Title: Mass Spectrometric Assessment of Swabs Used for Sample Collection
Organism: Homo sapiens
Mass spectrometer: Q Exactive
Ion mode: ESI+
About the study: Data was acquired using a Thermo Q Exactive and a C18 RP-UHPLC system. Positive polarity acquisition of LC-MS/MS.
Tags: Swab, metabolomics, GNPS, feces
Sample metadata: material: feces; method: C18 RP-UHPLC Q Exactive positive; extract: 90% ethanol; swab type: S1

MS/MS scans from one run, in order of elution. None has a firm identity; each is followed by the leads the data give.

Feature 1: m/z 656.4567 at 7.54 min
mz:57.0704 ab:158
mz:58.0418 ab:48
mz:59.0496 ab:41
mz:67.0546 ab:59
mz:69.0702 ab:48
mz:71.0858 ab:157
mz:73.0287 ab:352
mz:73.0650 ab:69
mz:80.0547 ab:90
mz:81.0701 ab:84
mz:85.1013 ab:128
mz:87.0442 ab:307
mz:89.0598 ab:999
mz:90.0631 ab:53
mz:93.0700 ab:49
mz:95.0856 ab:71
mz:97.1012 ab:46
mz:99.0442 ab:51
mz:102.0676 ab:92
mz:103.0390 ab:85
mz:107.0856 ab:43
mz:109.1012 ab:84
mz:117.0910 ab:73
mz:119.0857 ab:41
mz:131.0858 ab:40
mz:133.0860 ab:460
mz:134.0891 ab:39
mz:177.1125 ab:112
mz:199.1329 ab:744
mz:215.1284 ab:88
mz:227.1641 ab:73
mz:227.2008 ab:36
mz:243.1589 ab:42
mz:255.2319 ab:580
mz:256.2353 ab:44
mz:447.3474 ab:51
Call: Best ion formula, uncertain: C32H66NO12+. Estimated probability 0.80.
Peaks: 255.2319: C16H31O2+ | 243.1589: C13H23O4+ | 227.1641: C13H23O3+ | 215.1284: C11H19O4+ | 199.1329: C11H19O3+ | 131.0858: C10H11+ | 119.0857: C9H11+ | 117.0910: C6H13O2+ | 109.1012: C8H13+ | 107.0856: C8H11+ | 103.0390: C4H7O3+ | 99.0442: C5H7O2+ | 97.1012: C7H13+ | 95.0856: C7H11+ | 93.0700: C7H9+ | 89.0598: C4H9O2+ | 87.0442: C4H7O2+ | 85.1013: C6H13+ | 81.0701: C6H9+ | 73.0650: C4H9O+ | 73.0287: C3H5O2+ | 71.0858: C5H11+ | 69.0702: C5H9+ | 67.0546: C5H7+ | 59.0496: C3H7O+ | 57.0704: C4H9+

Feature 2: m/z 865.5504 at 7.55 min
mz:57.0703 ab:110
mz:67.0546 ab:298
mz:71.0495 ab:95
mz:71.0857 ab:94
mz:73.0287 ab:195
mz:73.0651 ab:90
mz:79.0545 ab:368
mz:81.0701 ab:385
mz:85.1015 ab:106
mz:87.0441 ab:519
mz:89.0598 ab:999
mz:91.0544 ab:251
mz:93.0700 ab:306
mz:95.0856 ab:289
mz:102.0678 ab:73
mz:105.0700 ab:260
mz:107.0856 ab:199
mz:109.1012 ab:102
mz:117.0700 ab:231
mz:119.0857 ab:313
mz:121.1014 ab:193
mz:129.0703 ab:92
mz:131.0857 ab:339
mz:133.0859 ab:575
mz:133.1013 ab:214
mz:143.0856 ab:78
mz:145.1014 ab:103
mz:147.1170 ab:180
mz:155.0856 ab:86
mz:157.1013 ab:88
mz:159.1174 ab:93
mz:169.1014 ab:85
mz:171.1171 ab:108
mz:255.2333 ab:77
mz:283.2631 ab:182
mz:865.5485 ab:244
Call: C42H82NaO16+; most likely C42H82O16 as [M+Na]+. No structure assigned. This ion alone may not settle the call. Estimated probability 0.81.
Peaks: 865.5485: C42H82NaO16+ precursor | 283.2631: C18H35O2+ | 171.1171: C13H15+ | 169.1014: C13H13+ | 159.1174: C12H15+ | 157.1013: C12H13+ | 155.0856: C12H11+ | 147.1170: C11H15+ | 145.1014: C11H13+ | 143.0856: C11H11+ | 131.0857: C10H11+ | 129.0703: C10H9+ | 121.1014: C9H13+ | 119.0857: C9H11+ | 117.0700: C9H9+ | 109.1012: C8H13+ | 107.0856: C8H11+ | 105.0700: C8H9+ | 95.0856: C7H11+ | 93.0700: C7H9+ | 91.0544: C7H7+ | 89.0598: C4H9O2+ | 87.0441: C4H7O2+ | 85.1015: C6H13+ | 81.0701: C6H9+ | 79.0545: C6H7+ | 73.0651: C4H9O+ | 73.0287: C3H5O2+ | 71.0857: C5H11+ | 71.0495: C4H7O+ | 67.0546: C5H7+ | 57.0703: C4H9+

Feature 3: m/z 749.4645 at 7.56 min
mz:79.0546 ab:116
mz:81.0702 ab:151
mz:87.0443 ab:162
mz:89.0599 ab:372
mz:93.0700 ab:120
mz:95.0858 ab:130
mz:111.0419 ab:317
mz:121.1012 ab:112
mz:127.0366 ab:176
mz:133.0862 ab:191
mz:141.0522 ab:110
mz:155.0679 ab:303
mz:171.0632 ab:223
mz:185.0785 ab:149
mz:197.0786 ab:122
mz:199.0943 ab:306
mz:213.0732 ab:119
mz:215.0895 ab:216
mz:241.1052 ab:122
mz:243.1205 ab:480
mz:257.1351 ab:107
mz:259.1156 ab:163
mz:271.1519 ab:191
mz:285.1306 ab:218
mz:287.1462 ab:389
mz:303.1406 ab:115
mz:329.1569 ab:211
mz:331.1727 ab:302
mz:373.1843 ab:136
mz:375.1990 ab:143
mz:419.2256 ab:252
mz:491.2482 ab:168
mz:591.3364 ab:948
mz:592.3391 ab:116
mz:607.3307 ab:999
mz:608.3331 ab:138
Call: C36H70NaO14+; most likely C36H70O14 as [M+Na]+. No structure assigned. Estimated probability 0.76.
Candidates for C36H70O14 [M+Na]+, with the chance of each: CCCCCCCCC1OOC(CCCCCCCC(=O)OCCOCCOCCOCCOCCOCCOCCOCCOCCO)O1 (in silico) 0.14 | C=CCOCCOCCOCCOCCOCCOCCOCCOCCOCCOCCOCCOCCOC(=O)CCCCCCCC 0.04 | not listed 0.82
Peaks: 607.3307: C27H52NaO13+ | 591.3364: C27H52NaO12+ | 491.2482: C21H40NaO11+ | 419.2256: C18H36NaO9+ | 375.1990: C16H32NaO8+ | 373.1843: C16H30NaO8+ | 331.1727: C14H28NaO7+ | 329.1569: C14H26NaO7+ | 303.1406: C12H24NaO7+ | 287.1462: C12H24NaO6+ | 285.1306: C12H22NaO6+ | 271.1519: C12H24NaO5+ | 259.1156: C10H20NaO6+ | 257.1351: C11H22NaO5+ | 243.1205: C10H20NaO5+ | 241.1052: C10H18NaO5+ | 215.0895: C8H16NaO5+ | 213.0732: C8H14NaO5+ | 199.0943: C8H16NaO4+ | 197.0786: C8H14NaO4+ | 185.0785: C7H14NaO4+ | 171.0632: C6H12NaO4+ | 155.0679: C6H12NaO3+ | 141.0522: C5H10NaO3+ | 127.0366: C4H8NaO3+ | 121.1012: C9H13+ | 111.0419: C4H8NaO2+ | 95.0858: C7H11+ | 93.0700: C7H9+ | 89.0599: C4H9O2+ | 87.0443: C4H7O2+ | 81.0702: C6H9+ | 79.0546: C6H7+

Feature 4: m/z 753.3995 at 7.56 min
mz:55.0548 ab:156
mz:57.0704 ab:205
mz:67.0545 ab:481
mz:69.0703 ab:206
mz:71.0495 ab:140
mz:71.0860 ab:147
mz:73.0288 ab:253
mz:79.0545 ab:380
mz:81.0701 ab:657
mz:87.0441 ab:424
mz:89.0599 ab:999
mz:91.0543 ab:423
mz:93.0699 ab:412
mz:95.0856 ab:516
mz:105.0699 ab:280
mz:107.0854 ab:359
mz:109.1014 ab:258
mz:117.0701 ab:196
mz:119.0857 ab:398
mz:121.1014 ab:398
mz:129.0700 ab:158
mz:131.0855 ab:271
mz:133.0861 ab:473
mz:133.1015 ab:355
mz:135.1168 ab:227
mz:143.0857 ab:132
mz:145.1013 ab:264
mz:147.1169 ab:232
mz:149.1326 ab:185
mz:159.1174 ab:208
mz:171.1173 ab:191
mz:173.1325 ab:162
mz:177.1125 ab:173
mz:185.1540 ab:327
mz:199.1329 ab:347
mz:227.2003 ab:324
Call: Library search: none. Formula: undetermined. By mass alone: 173.1325 C13H17+, 171.1173 C13H15+, 159.1174 C12H15+, 149.1326 C11H17+, 147.1169 C11H15+, 145.1013 C11H13+, 143.0857 C11H11+, 135.1168 C10H15+, 131.0855 C10H11+, 129.0700 C10H9+, 121.1014 C9H13+, 119.0857 C9H11+, 117.0701 C9H9+, 109.1014 C8H13+, 107.0854 C8H11+, 105.0699 C8H9+, 95.0856 C7H11+, 93.0699 C7H9+, 91.0543 C7H7+, 89.0599 C4H9O2+, 87.0441 C4H7O2+, 81.0701 C6H9+, 79.0545 C6H7+, 73.0288 C3H5O2+, 71.0860 C5H11+, 71.0495 C4H7O+, 69.0703 C5H9+, 67.0545 C5H7+, 57.0704 C4H9+, 55.0548 C4H7+. Commonly read as 91.0543 (benzyl or tropylium), 89.0599 (polyethylene glycol unit), though other structures fit.

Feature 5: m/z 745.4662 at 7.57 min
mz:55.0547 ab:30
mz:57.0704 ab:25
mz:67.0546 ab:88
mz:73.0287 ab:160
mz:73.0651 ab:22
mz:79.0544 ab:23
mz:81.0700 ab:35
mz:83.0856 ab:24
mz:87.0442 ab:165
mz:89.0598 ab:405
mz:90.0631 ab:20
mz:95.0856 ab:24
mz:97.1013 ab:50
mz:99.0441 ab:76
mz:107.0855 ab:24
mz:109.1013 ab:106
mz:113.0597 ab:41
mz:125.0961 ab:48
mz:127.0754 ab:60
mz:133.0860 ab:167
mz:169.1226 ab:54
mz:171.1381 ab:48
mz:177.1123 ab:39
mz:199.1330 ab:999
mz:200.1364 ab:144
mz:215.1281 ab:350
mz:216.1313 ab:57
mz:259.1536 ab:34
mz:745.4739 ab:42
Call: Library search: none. Formula: undetermined. By mass alone: 169.1226 C10H17O2+, 127.0754 C7H11O2+, 109.1013 C8H13+, 99.0441 C5H7O2+, 97.1013 C7H13+, 89.0598 C4H9O2+, 87.0442 C4H7O2+, 73.0287 C3H5O2+, 67.0546 C5H7+. Commonly read as 89.0598 (polyethylene glycol unit), though other structures fit.

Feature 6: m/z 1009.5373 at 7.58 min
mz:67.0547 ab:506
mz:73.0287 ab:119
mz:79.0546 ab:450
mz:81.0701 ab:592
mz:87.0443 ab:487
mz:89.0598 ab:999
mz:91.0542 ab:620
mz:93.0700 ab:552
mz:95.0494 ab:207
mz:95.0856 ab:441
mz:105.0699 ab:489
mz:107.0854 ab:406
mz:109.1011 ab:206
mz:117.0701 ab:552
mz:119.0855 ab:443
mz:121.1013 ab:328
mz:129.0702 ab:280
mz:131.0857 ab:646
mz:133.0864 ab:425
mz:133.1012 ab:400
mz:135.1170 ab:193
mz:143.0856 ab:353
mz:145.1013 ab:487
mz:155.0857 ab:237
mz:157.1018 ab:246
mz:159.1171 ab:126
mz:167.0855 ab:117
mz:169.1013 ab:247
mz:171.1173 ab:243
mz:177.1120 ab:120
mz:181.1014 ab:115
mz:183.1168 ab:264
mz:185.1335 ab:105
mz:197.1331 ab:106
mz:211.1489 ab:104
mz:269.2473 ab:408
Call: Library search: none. Formula: undetermined. By mass alone: 171.1173 C13H15+, 169.1013 C13H13+, 159.1171 C12H15+, 157.1018 C12H13+, 155.0857 C12H11+, 145.1013 C11H13+, 143.0856 C11H11+, 135.1170 C10H15+, 131.0857 C10H11+, 129.0702 C10H9+, 121.1013 C9H13+, 119.0855 C9H11+, 117.0701 C9H9+, 109.1011 C8H13+, 107.0854 C8H11+, 105.0699 C8H9+, 95.0856 C7H11+, 95.0494 C6H7O+, 93.0700 C7H9+, 91.0542 C7H7+, 89.0598 C4H9O2+, 87.0443 C4H7O2+, 81.0701 C6H9+, 79.0546 C6H7+, 73.0287 C3H5O2+, 67.0547 C5H7+. Commonly read as 91.0542 (benzyl or tropylium), 89.0598 (polyethylene glycol unit), though other structures fit.

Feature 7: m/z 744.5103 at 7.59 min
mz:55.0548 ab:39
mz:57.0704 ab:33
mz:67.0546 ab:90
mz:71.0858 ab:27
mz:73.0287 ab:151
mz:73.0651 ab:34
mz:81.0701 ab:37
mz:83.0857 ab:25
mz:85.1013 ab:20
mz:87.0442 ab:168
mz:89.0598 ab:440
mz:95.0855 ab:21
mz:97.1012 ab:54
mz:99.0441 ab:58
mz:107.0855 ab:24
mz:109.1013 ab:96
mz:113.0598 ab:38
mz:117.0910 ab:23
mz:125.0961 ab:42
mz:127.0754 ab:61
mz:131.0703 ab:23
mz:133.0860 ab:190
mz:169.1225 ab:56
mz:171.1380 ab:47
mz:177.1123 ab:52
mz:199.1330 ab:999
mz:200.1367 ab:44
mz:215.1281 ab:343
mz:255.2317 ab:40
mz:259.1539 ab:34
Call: C36H74NO14+; most likely C36H70O14 as [M+NH4]+. No structure assigned. Estimated probability 0.82.
Peaks: 215.1281: C11H19O4+ | 199.1330: C11H19O3+ | 171.1380: C10H19O2+ | 169.1225: C10H17O2+ | 127.0754: C7H11O2+ | 125.0961: C8H13O+ | 109.1013: C8H13+ | 99.0441: C5H7O2+ | 97.1012: C7H13+ | 89.0598: C4H9O2+ | 87.0442: C4H7O2+ | 73.0287: C3H5O2+ | 67.0546: C5H7+

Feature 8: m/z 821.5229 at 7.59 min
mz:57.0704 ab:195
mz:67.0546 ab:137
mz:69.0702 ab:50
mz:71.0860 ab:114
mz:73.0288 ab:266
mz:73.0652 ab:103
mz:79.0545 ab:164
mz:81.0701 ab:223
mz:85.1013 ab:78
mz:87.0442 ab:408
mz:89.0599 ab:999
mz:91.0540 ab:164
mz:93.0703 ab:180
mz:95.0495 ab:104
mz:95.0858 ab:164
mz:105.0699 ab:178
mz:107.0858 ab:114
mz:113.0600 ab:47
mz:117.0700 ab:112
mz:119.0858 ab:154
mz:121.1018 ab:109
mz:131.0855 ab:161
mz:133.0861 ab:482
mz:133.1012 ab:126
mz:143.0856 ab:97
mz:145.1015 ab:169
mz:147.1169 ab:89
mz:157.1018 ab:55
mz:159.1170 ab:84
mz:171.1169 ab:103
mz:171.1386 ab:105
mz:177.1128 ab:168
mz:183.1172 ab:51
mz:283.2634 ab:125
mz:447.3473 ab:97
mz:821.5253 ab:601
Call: [M+Na]+ of C40H78O15; a weak lead is CCCCCCCC(=O)OCCOCCOCCOCCOCCOCCOCCOCCOCCOCCOCCOCCOC(=O)CCCCCCC or something close to it. This ion alone may not settle the call. Estimated probability 0.52.
Peaks: 821.5253: C40H78NaO15+ precursor | 447.3473: C28H47O4+ | 283.2634: C18H35O2+ | 183.1172: C14H15+ | 171.1386: C10H19O2+ | 171.1169: C13H15+ | 159.1170: C12H15+ | 157.1018: C12H13+ | 147.1169: C11H15+ | 145.1015: C11H13+ | 143.0856: C11H11+ | 131.0855: C10H11+ | 121.1018: C9H13+ | 119.0858: C9H11+ | 117.0700: C9H9+ | 113.0600: C6H9O2+ | 107.0858: C8H11+ | 105.0699: C8H9+ | 95.0858: C7H11+ | 95.0495: C6H7O+ | 93.0703: C7H9+ | 91.0540: C7H7+ | 89.0599: C4H9O2+ | 87.0442: C4H7O2+ | 85.1013: C6H13+ | 81.0701: C6H9+ | 79.0545: C6H7+ | 73.0652: C4H9O+ | 73.0288: C3H5O2+ | 71.0860: C5H11+ | 69.0702: C5H9+ | 67.0546: C5H7+ | 57.0704: C4H9+

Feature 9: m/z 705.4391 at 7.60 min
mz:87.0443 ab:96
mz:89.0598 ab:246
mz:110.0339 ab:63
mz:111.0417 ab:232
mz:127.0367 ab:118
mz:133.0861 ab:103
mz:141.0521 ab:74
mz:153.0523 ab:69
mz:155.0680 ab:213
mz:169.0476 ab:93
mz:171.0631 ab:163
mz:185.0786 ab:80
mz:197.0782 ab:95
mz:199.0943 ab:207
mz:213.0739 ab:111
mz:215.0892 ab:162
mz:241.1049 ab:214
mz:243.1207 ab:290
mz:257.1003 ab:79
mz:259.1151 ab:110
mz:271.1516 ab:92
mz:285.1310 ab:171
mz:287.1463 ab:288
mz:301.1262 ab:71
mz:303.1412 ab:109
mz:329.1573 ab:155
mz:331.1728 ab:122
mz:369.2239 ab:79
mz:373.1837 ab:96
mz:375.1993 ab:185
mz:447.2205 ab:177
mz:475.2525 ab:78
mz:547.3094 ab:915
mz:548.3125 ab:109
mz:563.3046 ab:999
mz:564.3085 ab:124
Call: C34H66NaO13+; most likely C34H66O13 as [M+Na]+. No structure assigned. Estimated probability 0.79.
Candidates for C34H66O13 [M+Na]+, with the chance of each: CCCCCCCCC1OOC(CCCCCCCC(=O)OCCOCCOCCOCCOCCOCCOCCOCCO)O1 (in silico) 0.12 | C=CCOCCOCCOCCOCCOCCOCCOCCOCCOCCOCCOCCOC(=O)CCCCCCCC 0.05 | not listed 0.83
Peaks: 563.3046: C25H48NaO12+ | 547.3094: C25H48NaO11+ | 475.2525: C21H40NaO10+ | 447.2205: C19H36NaO10+ | 375.1993: C16H32NaO8+ | 373.1837: C16H30NaO8+ | 369.2239: C18H34NaO6+ | 331.1728: C14H28NaO7+ | 329.1573: C14H26NaO7+ | 303.1412: C12H24NaO7+ | 301.1262: C12H22NaO7+ | 287.1463: C12H24NaO6+ | 285.1310: C12H22NaO6+ | 271.1516: C12H24NaO5+ | 259.1151: C10H20NaO6+ | 257.1003: C10H18NaO6+ | 243.1207: C10H20NaO5+ | 241.1049: C10H18NaO5+ | 215.0892: C8H16NaO5+ | 213.0739: C8H14NaO5+ | 199.0943: C8H16NaO4+ | 197.0782: C8H14NaO4+ | 185.0786: C7H14NaO4+ | 171.0631: C6H12NaO4+ | 169.0476: C6H10NaO4+ | 155.0680: C6H12NaO3+ | 153.0523: C6H10NaO3+ | 141.0521: C5H10NaO3+ | 127.0367: C4H8NaO3+ | 111.0417: C4H8NaO2+ | 89.0598: C4H9O2+ | 87.0443: C4H7O2+

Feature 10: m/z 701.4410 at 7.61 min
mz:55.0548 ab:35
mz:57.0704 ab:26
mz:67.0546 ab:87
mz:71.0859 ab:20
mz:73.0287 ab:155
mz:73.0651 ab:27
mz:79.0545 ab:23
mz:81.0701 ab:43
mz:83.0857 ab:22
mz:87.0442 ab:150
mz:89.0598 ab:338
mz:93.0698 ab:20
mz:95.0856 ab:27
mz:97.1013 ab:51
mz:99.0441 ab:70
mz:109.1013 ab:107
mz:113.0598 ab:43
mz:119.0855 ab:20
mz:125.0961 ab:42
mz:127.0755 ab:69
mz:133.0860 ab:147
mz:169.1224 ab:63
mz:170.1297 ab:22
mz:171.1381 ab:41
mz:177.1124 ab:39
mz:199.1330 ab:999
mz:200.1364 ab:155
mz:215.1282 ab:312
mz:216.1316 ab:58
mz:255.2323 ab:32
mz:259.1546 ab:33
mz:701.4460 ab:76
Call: C35H66NaO12+; most likely C35H66O12 as [M+Na]+. No structure assigned. This ion alone may not settle the call. Estimated probability 0.80.
Peaks: 701.4460: C35H66NaO12+ precursor | 215.1282: C11H19O4+ | 199.1330: C11H19O3+ | 171.1381: C10H19O2+ | 169.1224: C10H17O2+ | 127.0755: C7H11O2+ | 125.0961: C8H13O+ | 113.0598: C6H9O2+ | 109.1013: C8H13+ | 99.0441: C5H7O2+ | 97.1013: C7H13+ | 89.0598: C4H9O2+ | 87.0442: C4H7O2+ | 81.0701: C6H9+ | 73.0287: C3H5O2+ | 67.0546: C5H7+

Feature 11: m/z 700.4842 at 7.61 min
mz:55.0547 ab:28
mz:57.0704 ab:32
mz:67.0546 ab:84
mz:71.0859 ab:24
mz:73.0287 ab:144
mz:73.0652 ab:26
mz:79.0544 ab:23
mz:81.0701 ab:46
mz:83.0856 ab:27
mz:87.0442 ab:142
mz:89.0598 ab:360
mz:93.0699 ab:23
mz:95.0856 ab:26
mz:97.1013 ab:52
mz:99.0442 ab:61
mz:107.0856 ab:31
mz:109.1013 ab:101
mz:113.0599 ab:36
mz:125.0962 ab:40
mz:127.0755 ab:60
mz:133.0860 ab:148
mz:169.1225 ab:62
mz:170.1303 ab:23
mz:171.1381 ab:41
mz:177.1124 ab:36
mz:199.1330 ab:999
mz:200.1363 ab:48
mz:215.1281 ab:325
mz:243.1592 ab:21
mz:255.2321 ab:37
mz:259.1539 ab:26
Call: C34H70NO13+; most likely C34H66O13 as [M+NH4]+. No structure assigned. Estimated probability 0.79.
Peaks: 215.1281: C11H19O4+ | 199.1330: C11H19O3+ | 171.1381: C10H19O2+ | 169.1225: C10H17O2+ | 127.0755: C7H11O2+ | 125.0962: C8H13O+ | 109.1013: C8H13+ | 99.0442: C5H7O2+ | 97.1013: C7H13+ | 89.0598: C4H9O2+ | 87.0442: C4H7O2+ | 81.0701: C6H9+ | 73.0287: C3H5O2+ | 67.0546: C5H7+

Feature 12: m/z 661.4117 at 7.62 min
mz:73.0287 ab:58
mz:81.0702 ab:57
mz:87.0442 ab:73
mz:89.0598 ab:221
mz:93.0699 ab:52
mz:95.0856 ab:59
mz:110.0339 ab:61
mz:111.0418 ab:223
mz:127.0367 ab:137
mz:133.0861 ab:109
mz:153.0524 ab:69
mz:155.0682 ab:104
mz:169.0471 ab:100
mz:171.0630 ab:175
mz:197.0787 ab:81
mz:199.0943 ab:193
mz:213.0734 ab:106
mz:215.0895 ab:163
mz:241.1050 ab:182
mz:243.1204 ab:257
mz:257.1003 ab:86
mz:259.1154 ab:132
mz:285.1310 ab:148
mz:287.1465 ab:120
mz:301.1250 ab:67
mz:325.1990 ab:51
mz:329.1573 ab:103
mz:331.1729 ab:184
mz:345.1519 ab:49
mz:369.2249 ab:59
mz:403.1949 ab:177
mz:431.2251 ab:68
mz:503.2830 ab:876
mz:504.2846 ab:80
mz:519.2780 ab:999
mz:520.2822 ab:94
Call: Best ion formula, uncertain: C32H62NaO12+. Estimated probability 0.54.
Candidates for C32H62O12 [M+Na]+, with the chance of each: CCCCCCCCC1OOC(CCCCCCCC(=O)OCCOCCOCCOCCOCCOCCOCCO)O1 (in silico) 0.10 | not listed 0.90
Peaks: 519.2780: C23H44NaO11+ | 503.2830: C23H44NaO10+ | 431.2251: C19H36NaO9+ | 403.1949: C17H32NaO9+ | 369.2249: C18H34NaO6+ | 345.1519: C14H26NaO8+ | 331.1729: C14H28NaO7+ | 329.1573: C14H26NaO7+ | 325.1990: C16H30NaO5+ | 301.1250: C12H22NaO7+ | 287.1465: C12H24NaO6+ | 285.1310: C12H22NaO6+ | 259.1154: C10H20NaO6+ | 257.1003: C10H18NaO6+ | 243.1204: C10H20NaO5+ | 241.1050: C10H18NaO5+ | 215.0895: C8H16NaO5+ | 213.0734: C8H14NaO5+ | 199.0943: C8H16NaO4+ | 197.0787: C8H14NaO4+ | 171.0630: C6H12NaO4+ | 169.0471: C6H10NaO4+ | 155.0682: C6H12NaO3+ | 153.0524: C6H10NaO3+ | 127.0367: C4H8NaO3+ | 111.0418: C4H8NaO2+ | 95.0856: C7H11+ | 93.0699: C7H9+ | 89.0598: C4H9O2+ | 87.0442: C4H7O2+ | 81.0702: C6H9+ | 73.0287: C3H5O2+

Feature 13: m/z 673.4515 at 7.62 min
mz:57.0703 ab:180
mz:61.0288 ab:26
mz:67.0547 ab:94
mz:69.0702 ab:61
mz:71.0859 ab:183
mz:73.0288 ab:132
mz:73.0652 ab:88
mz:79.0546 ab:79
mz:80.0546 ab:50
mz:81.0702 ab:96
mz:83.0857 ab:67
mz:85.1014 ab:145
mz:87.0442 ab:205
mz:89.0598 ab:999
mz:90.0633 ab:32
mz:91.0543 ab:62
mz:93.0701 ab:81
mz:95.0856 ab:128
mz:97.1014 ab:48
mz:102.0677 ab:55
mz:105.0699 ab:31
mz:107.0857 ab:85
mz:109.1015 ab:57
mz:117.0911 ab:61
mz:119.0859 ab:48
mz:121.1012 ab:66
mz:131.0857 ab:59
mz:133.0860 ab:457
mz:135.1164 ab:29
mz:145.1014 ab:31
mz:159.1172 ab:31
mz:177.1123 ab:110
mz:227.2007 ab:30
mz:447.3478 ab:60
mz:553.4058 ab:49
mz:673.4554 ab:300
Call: Best ion formula, uncertain: C34H66NaO11+. This ion alone may not settle the call. Estimated probability 0.70.
Peaks: 673.4554: C34H66NaO11+ precursor | 553.4058: C30H58NaO7+ | 131.0857: C10H11+ | 121.1012: C9H13+ | 119.0859: C9H11+ | 117.0911: C6H13O2+ | 109.1015: C8H13+ | 107.0857: C8H11+ | 97.1014: C7H13+ | 95.0856: C7H11+ | 93.0701: C7H9+ | 91.0543: C7H7+ | 89.0598: C4H9O2+ | 87.0442: C4H7O2+ | 85.1014: C6H13+ | 83.0857: C6H11+ | 81.0702: C6H9+ | 79.0546: C6H7+ | 73.0652: C4H9O+ | 73.0288: C3H5O2+ | 71.0859: C5H11+ | 69.0702: C5H9+ | 67.0547: C5H7+ | 57.0703: C4H9+

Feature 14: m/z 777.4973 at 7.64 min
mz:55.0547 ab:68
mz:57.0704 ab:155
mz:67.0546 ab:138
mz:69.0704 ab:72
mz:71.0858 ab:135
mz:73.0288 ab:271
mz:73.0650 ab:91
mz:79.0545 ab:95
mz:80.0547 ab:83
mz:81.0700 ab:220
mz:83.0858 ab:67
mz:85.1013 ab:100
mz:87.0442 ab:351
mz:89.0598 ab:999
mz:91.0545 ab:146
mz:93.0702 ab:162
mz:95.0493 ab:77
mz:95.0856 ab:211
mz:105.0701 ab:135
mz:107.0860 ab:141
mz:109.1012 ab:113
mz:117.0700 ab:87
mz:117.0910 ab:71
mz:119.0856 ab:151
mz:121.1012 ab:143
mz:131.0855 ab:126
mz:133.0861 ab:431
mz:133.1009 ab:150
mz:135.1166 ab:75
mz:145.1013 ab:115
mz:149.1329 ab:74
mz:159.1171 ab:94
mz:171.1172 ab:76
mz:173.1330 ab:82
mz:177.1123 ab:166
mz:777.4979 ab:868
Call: [M+Na]+ of C38H74O14; a weak lead is CCCCCCCC(=O)OCCOCCOCCOCCOCCOCCOCCOCCOCCOCCOCCOC(=O)CCCCCCC or something close to it. This ion alone may not settle the call. Estimated probability 0.51.
Peaks: 777.4979: C38H74NaO14+ precursor | 173.1330: C13H17+ | 171.1172: C13H15+ | 159.1171: C12H15+ | 149.1329: C11H17+ | 145.1013: C11H13+ | 135.1166: C10H15+ | 131.0855: C10H11+ | 121.1012: C9H13+ | 119.0856: C9H11+ | 117.0910: C6H13O2+ | 117.0700: C9H9+ | 109.1012: C8H13+ | 107.0860: C8H11+ | 105.0701: C8H9+ | 95.0856: C7H11+ | 95.0493: C6H7O+ | 93.0702: C7H9+ | 91.0545: C7H7+ | 89.0598: C4H9O2+ | 87.0442: C4H7O2+ | 85.1013: C6H13+ | 83.0858: C6H11+ | 81.0700: C6H9+ | 79.0545: C6H7+ | 73.0650: C4H9O+ | 73.0288: C3H5O2+ | 71.0858: C5H11+ | 69.0704: C5H9+ | 67.0546: C5H7+ | 57.0704: C4H9+ | 55.0547: C4H7+

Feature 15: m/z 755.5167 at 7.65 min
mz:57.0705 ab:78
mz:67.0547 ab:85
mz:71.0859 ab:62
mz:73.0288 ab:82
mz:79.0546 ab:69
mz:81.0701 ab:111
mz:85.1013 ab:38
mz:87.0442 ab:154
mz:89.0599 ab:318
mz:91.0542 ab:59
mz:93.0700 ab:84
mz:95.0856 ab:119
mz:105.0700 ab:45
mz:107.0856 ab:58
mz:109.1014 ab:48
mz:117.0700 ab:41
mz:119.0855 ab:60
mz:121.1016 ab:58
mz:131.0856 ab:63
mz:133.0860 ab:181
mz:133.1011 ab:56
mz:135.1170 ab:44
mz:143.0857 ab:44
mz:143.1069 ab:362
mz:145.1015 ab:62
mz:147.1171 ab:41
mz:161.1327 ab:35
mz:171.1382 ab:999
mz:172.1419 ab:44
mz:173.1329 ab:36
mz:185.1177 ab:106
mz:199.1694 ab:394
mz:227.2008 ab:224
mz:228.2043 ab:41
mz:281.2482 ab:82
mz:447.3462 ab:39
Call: Best ion formula, uncertain: C38H75O14+. This ion alone may not settle the call. Estimated probability 0.55.
Peaks: 281.2482: C18H33O2+ | 227.2008: C14H27O2+ | 199.1694: C12H23O2+ | 185.1177: C10H17O3+ | 171.1382: C10H19O2+ | 147.1171: C11H15+ | 145.1015: C11H13+ | 143.1069: C8H15O2+ | 143.0857: C11H11+ | 135.1170: C10H15+ | 131.0856: C10H11+ | 121.1016: C9H13+ | 119.0855: C9H11+ | 117.0700: C9H9+ | 109.1014: C8H13+ | 107.0856: C8H11+ | 105.0700: C8H9+ | 95.0856: C7H11+ | 93.0700: C7H9+ | 91.0542: C7H7+ | 89.0599: C4H9O2+ | 87.0442: C4H7O2+ | 81.0701: C6H9+ | 79.0546: C6H7+ | 73.0288: C3H5O2+ | 71.0859: C5H11+ | 67.0547: C5H7+ | 57.0705: C4H9+

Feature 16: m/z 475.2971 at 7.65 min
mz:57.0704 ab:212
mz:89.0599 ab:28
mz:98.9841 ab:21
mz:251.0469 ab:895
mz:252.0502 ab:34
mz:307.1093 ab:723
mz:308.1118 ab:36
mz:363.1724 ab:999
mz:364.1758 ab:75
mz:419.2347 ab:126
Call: C28H44O4P+; most likely C28H43O4P as [M+H]+. No structure assigned. Class: Organic phosphoric acids and derivatives. Estimated probability 0.90.
Candidates for C28H43O4P [M+H]+, with the chance of each: bis(2,4-ditert-butylphenyl) hydrogen phosphate, CC(C)(C)c1ccc(OP(=O)(O)Oc2ccc(C(C)(C)C)cc2C(C)(C)C)c(C(C)(C)C)c1 0.30 | bis(2,6-ditert-butylphenyl) hydrogen phosphate, CC(C)(C)c1cccc(C(C)(C)C)c1OP(=O)(O)Oc1c(C(C)(C)C)cccc1C(C)(C)C 0.07 | CC(C)(C)CC(C)(C)c1ccc(OP(=O)(O)Oc2ccc(C(C)(C)CC(C)(C)C)cc2)cc1 0.04 | bis(3,5-ditert-butylphenyl) hydrogen phosphate, CC(C)(C)c1cc(OP(=O)(O)Oc2cc(C(C)(C)C)cc(C(C)(C)C)c2)cc(C(C)(C)C)c1 0.03 | not listed 0.56
Peaks: 419.2347: C24H36O4P+ loss of C4H8 | 363.1724: C20H28O4P+ | 307.1093: C16H20O4P+ | 251.0469: C12H12O4P+ | 57.0704: C4H9+
